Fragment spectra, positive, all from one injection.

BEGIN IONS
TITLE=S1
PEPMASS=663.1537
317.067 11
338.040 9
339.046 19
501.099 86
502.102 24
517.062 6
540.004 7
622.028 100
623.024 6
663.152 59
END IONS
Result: Ion formula C28H32NaO17+; adduct and structure open. Elutes at 3.4 min.

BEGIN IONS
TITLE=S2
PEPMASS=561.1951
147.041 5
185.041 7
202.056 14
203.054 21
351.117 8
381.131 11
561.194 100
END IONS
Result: Tentatively COc1cc(C(OC2OC(CO)C(O)C(O)C2O)C(CO)Oc2ccc(C=CCO)cc2OC)ccc1O or a related isomer (C26H34O12, [M+Na]+). Likely class: Organooxygen compounds. Confidence 0.53. Elutes at 3.6 min.
Candidates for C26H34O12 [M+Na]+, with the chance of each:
COc1cc(C(OC2OC(CO)C(O)C(O)C2O)C(CO)Oc2ccc(C=CCO)cc2OC)ccc1O (0.23)
COc1ccc(C(OC2OC(CO)C(O)C(O)C2O)C(CO)Oc2ccc(C=CCO)cc2OC)cc1O (0.10)
Citrusin A, COc1cc(C=CCO)ccc1OC(CO)C(O)c1ccc(OC2OC(CO)C(O)C(O)C2O)c(OC)c1 (0.06)
COc1cc(C(O)C(COC2OC(CO)C(O)C(O)C2O)Oc2ccc(C=CCO)cc2OC)ccc1O (0.05)
none of these (0.56)
Fragment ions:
561.194 = precursor
381.131 = C20H22NaO6+
203.054 = C6H12NaO6+
147.041 = C7H8NaO2+

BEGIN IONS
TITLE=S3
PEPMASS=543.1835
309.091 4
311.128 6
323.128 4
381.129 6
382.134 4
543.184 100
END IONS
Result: Ion formula C26H32NaO11+; adduct and structure open. A better scan would help confirm this. Elutes at 3.8 min.

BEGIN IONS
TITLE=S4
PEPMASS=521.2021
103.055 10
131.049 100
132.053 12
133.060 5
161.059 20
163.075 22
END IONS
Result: Ion formula C26H33O11+; adduct and structure open. A better scan would help confirm this. Confidence 0.96. Elutes at 3.4 min.
Fragment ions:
163.075 = C10H11O2+
161.059 = C10H9O2+
131.049 = C9H7O+
103.055 = C8H7+

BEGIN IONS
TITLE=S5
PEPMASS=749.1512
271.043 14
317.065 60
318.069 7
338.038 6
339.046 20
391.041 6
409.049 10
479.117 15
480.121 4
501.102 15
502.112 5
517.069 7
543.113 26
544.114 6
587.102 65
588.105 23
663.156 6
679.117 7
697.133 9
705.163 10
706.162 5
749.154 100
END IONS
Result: Tentative composition C31H34NaO20+. Confidence 0.62. Elutes at 3.5 min.
Fragment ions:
749.154 = precursor
705.163 = C30H34NaO18+ (CO2 lost)
679.117 = C29H27O19+ (C2H7NaO lost)
587.102 = C25H24NaO15+
517.069 = C16H21O19+
317.065 = C16H13O7+
271.043 = C9H12NaO8+

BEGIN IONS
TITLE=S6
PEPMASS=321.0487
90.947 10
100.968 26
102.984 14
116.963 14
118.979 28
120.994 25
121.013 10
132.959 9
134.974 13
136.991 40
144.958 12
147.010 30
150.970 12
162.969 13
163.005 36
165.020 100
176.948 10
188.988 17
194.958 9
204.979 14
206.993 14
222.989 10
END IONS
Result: Likely iron adduct ion: FeC8H17N4O6+. Confidence 0.82. Elutes at 0.9 min.

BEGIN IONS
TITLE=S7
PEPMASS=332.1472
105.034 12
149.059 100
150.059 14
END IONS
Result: Likely Diethylene glycol dibenzoate, O=C(OCCOCCOC(=O)c1ccccc1)c1ccccc1 or a close isomer (C18H18O5, [M+NH4]+). Likely class: Benzene and substituted derivatives. Confidence 0.89. Elutes at 0.4 min.
Candidates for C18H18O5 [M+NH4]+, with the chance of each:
Diethylene glycol dibenzoate, O=C(OCCOCCOC(=O)c1ccccc1)c1ccccc1 (0.49)
none of these (0.51)
Fragment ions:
149.059 = C9H9O2+
105.034 = C7H5O+

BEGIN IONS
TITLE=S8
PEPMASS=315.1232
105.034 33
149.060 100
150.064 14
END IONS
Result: Likely Diethylene glycol dibenzoate, O=C(OCCOCCOC(=O)c1ccccc1)c1ccccc1 or a close isomer (C18H18O5, [M+H]+). Confidence 0.89. Elutes at 2.3 min.
Candidates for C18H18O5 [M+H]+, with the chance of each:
Diethylene glycol dibenzoate, O=C(OCCOCCOC(=O)c1ccccc1)c1ccccc1 (0.44)
none of these (0.56)
Fragment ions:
149.060 = C9H9O2+
105.034 = C7H5O+

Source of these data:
Source given for the study: food metagenome
Acquired on: maXis
Extract: ethanol
Material: food and beverage
Method: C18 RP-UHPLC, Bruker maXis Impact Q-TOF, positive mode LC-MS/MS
Title: Global Foodomics dataset 3500
Repository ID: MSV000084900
